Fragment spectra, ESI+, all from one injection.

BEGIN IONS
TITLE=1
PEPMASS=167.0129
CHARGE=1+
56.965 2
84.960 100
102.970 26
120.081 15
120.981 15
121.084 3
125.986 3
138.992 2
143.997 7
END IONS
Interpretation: Likely calcium adduct ion: CaC5H7N2O2+. Confidence 0.86. Eluted at 2.4 min.

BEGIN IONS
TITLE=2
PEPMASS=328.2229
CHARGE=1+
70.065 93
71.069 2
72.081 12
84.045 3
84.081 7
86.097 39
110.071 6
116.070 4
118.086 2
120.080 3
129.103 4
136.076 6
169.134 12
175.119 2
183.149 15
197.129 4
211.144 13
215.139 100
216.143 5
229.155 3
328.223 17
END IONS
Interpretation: Tentatively CCC(C)C(NC(=O)C1CCCN1C(=O)C(N)C(C)C)C(=O)O or a related isomer (C16H29N3O4, [M+H]+). Confidence 0.52. Eluted at 2.4 min.
Chance of each structure for C16H29N3O4 [M+H]+: Ile-Pro-Val, CCC(C)C(N)C(=O)N1CCCC1C(=O)NC(C(=O)O)C(C)C 0.28; Leu-Pro-Val, CC(C)CC(N)C(=O)N1CCCC1C(=O)NC(C(=O)O)C(C)C 0.10; CCC(C)C(NC(=O)C1CCCN1C(=O)C(N)C(C)C)C(=O)O 0.03; other 0.59
Annotated peaks: m/z 70.065 C4H8N+; m/z 72.081 C4H10N+; m/z 84.081 C5H10N+; m/z 86.097 C5H12N+; m/z 110.071 C5H8N3+; m/z 129.103 C6H13N2O+; m/z 136.076 C8H10NO+; m/z 169.134 C9H17N2O+; m/z 183.149 C10H19N2O+; m/z 211.144 C11H19N2O2+; m/z 215.139 C10H19N2O3+; m/z 328.223 C16H30N3O4+ precursor

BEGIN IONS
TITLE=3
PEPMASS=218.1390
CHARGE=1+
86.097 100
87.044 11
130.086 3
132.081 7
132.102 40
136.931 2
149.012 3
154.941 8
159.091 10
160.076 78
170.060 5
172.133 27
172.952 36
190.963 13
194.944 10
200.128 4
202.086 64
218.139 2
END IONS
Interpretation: Ion formula C10H20NO4+; adduct and structure open. A better scan would help confirm this. Some main peaks are unassigned, so the spectrum may be mixed. Eluted at 2.4 min.

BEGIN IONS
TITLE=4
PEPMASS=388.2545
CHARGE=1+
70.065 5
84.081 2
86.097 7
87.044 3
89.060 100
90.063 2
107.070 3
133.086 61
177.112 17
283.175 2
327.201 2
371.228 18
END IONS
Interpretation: Likely Octaethylene glycol, OCCOCCOCCOCCOCCOCCOCCOCCO (C16H34O9, [M+NH4]+). Likely class: Organooxygen compounds. Confidence 0.90. Eluted at 2.5 min.
Chance of each structure for C16H34O9 [M+NH4]+: Octaethylene glycol, OCCOCCOCCOCCOCCOCCOCCOCCO 0.90; other 0.10
Annotated peaks: m/z 89.060 C4H9O2+ (*CCOCCO); m/z 133.086 C6H13O3+ (*CCOCCOCCO); m/z 177.112 C8H17O4+ (*CCOCCOCCOCCO); m/z 371.228 C16H35O9+ (loss of NH3)

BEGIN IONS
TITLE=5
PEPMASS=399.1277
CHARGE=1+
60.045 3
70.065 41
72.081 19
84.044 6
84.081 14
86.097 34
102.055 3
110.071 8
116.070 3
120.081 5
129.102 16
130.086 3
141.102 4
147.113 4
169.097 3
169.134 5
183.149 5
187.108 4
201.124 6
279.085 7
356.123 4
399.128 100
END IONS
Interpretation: Likely Riboflavin, Cc1cc2nc3c(=O)[nH]c(=O)nc-3n(CC(O)C(O)C(O)CO)c2cc1C (C17H20N4O6, [M+Na]+). Confidence 0.75. Eluted at 2.5 min.
Chance of each structure for C17H20N4O6 [M+Na]+: Riboflavin, Cc1cc2nc3c(=O)[nH]c(=O)nc-3n(CC(O)C(O)C(O)CO)c2cc1C 0.75; other 0.25
Annotated peaks: m/z 60.045 C2H6NO+; m/z 70.065 C4H8N+; m/z 72.081 C4H10N+; m/z 84.044 C4H6NO+; m/z 84.081 C5H10N+; m/z 86.097 C5H12N+; m/z 102.055 C4H8NO2+; m/z 110.071 C5H8N3+; m/z 116.070 C5H10NO2+; m/z 120.081 C8H10N+; m/z 129.102 C6H13N2O+; m/z 130.086 C6H12NO2+; m/z 141.102 C7H13N2O+; m/z 147.113 C6H15N2O2+; m/z 169.097 C8H13N2O2+; m/z 169.134 C9H17N2O+; m/z 187.108 C8H15N2O3+; m/z 201.124 C9H17N2O3+; m/z 356.123 C16H19N3NaO5+ (loss of HNCO); m/z 399.128 C17H20N4NaO6+ precursor

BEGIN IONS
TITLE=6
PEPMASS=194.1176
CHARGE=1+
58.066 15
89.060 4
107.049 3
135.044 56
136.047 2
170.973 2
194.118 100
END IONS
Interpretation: Tentatively (4-carboxyphenyl)methyl-trimethylazanium, C[N+](C)(C)Cc1ccc(C(=O)O)cc1 (C11H16NO2, [M]+). Confidence 0.57. Eluted at 2.5 min.
Chance of each structure for C11H16NO2 [M]+: (4-carboxyphenyl)methyl-trimethylazanium, C[N+](C)(C)Cc1ccc(C(=O)O)cc1 0.57; (3-carboxyphenyl)methyl-trimethylazanium, C[N+](C)(C)Cc1cccc(C(=O)O)c1 0.06; other 0.37
Annotated peaks: m/z 58.066 C3H8N+; m/z 107.049 C7H7O+ (loss of C4H9NO); m/z 135.044 C8H7O2+ (loss of C3H9N); m/z 194.118 C11H16NO2+ precursor

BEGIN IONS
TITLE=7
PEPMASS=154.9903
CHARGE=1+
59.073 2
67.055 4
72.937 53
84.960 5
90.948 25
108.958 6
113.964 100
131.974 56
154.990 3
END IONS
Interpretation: Likely inorganic or metal-containing ion. Confidence 0.80. Eluted at 2.5 min.

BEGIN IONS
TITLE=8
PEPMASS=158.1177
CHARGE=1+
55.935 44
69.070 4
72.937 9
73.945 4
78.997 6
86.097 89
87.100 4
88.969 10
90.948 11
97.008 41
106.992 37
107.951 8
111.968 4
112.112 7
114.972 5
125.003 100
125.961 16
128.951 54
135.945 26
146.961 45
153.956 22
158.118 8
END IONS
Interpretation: Ion formula C8H16NO2+; adduct and structure open. A better scan would help confirm this. Some main peaks are unassigned, so the spectrum may be mixed. Eluted at 2.6 min.
